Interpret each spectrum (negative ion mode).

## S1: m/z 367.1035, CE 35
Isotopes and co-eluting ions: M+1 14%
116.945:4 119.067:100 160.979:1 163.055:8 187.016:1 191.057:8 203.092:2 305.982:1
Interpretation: Ion formula probably C17H19O9-. Much of the strong signal is not assigned to this ion. RT 42.9 min.

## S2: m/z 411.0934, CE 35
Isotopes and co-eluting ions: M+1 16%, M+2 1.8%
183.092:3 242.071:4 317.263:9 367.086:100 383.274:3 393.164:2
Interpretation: Ranked ion formulas (unconfirmed): C20H16FN4O3S-, score 0.88. If right, neutral C20H17FN4O3S, [M-H]-. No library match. RT 42.9 min.

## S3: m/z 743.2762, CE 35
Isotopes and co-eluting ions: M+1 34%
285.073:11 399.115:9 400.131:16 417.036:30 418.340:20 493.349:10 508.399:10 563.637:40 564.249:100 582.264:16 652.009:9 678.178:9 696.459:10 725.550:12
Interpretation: Ion formula probably C34H47O18-. This scan alone may not settle the call. Much of the strong signal is not assigned to this ion. RT 42.6 min.

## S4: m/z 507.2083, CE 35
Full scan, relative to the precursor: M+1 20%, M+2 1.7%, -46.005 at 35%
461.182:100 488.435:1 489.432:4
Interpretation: Ion formula probably C22H35O13-. This scan alone may not settle the call. Much of the strong signal is not assigned to this ion. RT 42.9 min.

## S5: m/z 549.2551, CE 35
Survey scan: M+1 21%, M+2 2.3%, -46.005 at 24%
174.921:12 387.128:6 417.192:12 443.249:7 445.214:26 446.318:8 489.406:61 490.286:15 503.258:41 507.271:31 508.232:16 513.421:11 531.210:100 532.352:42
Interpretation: Ion formula probably C25H41O13-. Much of the strong signal is not assigned to this ion. RT 43.0 min.

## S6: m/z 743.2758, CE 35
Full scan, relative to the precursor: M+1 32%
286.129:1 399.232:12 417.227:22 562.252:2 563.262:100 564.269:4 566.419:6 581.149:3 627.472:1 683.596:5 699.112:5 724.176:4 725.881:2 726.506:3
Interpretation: Ion formula probably C34H47O18-. This scan alone may not settle the call. RT 42.5 min.

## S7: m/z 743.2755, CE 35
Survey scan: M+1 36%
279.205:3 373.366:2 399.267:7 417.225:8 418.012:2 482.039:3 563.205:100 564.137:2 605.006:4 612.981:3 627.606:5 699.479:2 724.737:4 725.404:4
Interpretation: Ion formula probably C34H47O18-. This scan alone may not settle the call. Much of the strong signal is not assigned to this ion. RT 42.5 min.

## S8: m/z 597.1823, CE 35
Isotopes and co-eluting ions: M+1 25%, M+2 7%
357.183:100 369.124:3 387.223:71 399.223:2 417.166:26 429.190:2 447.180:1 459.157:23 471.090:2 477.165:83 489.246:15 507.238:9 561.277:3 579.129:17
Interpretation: Ion formula probably C27H33O15-. This scan alone may not settle the call. RT 42.4 min.

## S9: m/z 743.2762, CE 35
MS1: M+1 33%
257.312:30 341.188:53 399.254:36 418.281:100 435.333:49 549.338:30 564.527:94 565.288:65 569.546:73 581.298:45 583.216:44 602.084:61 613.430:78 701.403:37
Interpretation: Ion formula probably C34H47O18-. Much of the strong signal is not assigned to this ion. RT 42.7 min.

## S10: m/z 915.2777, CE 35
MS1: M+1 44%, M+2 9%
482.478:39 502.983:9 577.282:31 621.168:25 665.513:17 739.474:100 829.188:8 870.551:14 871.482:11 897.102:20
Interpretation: Ion formula probably C40H51O24-. Much of the strong signal is not assigned to this ion. RT 42.7 min.

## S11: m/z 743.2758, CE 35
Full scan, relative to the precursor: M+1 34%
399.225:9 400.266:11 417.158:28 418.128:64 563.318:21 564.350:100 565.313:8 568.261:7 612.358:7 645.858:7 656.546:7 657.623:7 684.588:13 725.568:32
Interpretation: Ion formula probably C34H47O18-. This scan alone may not settle the call. Much of the strong signal is not assigned to this ion. RT 42.6 min.

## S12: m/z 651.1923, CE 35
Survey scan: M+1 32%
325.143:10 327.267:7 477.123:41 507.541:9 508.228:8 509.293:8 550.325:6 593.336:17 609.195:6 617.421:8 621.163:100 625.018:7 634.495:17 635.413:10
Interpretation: Ion formula probably C30H35O16-. This scan alone may not settle the call. Much of the strong signal is not assigned to this ion. RT 42.6 min.

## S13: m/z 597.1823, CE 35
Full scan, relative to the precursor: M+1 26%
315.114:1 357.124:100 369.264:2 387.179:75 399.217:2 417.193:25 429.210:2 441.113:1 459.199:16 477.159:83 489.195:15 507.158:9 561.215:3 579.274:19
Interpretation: Ion formula probably C27H33O15-. This scan alone may not settle the call. RT 42.4 min.

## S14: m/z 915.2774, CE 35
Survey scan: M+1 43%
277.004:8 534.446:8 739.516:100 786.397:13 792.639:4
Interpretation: Ion formula probably C40H51O24-. Much of the strong signal is not assigned to this ion. RT 42.7 min.

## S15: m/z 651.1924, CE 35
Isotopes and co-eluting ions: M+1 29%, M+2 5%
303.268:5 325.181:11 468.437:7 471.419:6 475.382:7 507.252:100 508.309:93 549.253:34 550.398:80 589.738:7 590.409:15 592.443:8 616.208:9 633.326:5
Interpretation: Ion formula probably C30H35O16-. Much of the strong signal is not assigned to this ion. RT 42.5 min.

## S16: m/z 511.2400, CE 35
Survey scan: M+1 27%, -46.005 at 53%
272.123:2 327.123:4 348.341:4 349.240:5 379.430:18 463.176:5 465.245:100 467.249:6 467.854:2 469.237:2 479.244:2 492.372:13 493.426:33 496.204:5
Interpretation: Ion formula probably C22H39O13-. This scan alone may not settle the call. Much of the strong signal is not assigned to this ion. RT 42.1 min.

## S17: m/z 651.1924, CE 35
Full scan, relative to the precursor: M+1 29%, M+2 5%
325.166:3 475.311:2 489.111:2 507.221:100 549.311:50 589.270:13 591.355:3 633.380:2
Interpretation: Ion formula probably C30H35O16-. RT 42.5 min.

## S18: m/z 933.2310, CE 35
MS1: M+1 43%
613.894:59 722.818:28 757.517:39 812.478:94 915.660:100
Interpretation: Ion formula probably C42H45O24-. This scan alone may not settle the call. Much of the strong signal is not assigned to this ion. RT 42.7 min.

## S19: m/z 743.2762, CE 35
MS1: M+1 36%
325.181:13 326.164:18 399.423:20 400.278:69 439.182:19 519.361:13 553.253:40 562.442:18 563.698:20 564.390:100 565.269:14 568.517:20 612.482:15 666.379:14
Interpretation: Ion formula probably C34H47O18-. Much of the strong signal is not assigned to this ion. RT 42.6 min.

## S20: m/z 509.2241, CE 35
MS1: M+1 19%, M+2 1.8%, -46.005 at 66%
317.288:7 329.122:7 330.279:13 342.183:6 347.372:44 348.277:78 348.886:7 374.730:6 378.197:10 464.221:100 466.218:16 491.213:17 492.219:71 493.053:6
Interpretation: Losses from the precursor: H2O to 491.213, HNCO to 466.218. Formula: undetermined. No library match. RT 42.3 min.

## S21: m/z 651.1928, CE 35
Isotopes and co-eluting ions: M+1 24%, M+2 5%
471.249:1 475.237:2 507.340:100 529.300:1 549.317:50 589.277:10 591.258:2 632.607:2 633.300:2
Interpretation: Ion formula probably C30H35O16-. This scan alone may not settle the call. Much of the strong signal is not assigned to this ion. RT 42.4 min.

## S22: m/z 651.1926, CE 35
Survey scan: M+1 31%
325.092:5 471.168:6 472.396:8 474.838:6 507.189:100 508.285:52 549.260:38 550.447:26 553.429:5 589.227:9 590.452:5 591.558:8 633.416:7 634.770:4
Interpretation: Ion formula probably C30H35O16-. Much of the strong signal is not assigned to this ion. RT 42.5 min.

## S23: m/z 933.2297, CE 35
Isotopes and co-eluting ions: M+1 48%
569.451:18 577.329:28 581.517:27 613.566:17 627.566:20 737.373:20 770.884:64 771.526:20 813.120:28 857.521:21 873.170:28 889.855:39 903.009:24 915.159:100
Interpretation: Ion formula probably C42H45O24-. Much of the strong signal is not assigned to this ion. RT 42.8 min.

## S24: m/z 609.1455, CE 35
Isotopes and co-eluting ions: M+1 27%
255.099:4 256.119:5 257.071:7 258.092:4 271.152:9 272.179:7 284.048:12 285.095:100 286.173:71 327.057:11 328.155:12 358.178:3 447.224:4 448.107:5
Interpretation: Ion formula probably C27H29O16-. This scan alone may not settle the call. RT 42.1 min.

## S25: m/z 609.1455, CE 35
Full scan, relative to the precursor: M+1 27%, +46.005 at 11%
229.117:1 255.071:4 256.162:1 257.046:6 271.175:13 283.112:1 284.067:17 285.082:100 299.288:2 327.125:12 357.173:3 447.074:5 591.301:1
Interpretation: Ion formula probably C27H29O16-. RT 42.0 min.
Annotated peaks: 447.074 C24H15O9-; 327.125 C19H19O5-; 285.082 C9H17O10-; 257.046 C14H9O5-; 255.071 C8H15O9-

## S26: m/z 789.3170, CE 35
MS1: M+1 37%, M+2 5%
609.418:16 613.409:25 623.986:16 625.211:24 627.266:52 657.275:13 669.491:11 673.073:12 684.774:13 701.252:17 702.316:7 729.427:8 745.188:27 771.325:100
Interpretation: Losses from the precursor: C5H8O4 to 657.275, C6H10O5 to 627.266. Formula: undetermined. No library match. RT 42.4 min.

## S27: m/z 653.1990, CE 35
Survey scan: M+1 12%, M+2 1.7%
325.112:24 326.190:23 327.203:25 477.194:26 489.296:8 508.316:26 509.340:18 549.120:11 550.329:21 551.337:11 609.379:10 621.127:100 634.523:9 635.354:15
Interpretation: Ion formula probably C30H35O16-. The selected precursor is its M+2 isotope peak. RT 42.6 min.

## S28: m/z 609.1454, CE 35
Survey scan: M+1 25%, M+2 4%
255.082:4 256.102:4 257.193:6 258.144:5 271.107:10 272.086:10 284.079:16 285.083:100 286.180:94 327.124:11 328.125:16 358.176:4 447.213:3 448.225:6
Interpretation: Composition C27H29O16-; not identified further. RT 42.1 min.

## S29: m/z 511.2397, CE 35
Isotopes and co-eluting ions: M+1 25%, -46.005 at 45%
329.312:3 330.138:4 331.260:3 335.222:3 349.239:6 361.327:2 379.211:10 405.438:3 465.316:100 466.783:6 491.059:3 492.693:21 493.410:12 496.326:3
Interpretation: Ion formula probably C22H39O13-. This scan alone may not settle the call. Much of the strong signal is not assigned to this ion. RT 42.1 min.

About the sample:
Listed for the study as a whole: Petroselinum crispum, blank sample
Acquired on: LTQ-FT (Thermo Fisher Scientific)
Sample metadata: cultivar: Paramount; tissue: shoot; organism: Petroselinum crispum
Project: LC-MS analysis of parsley
Accession: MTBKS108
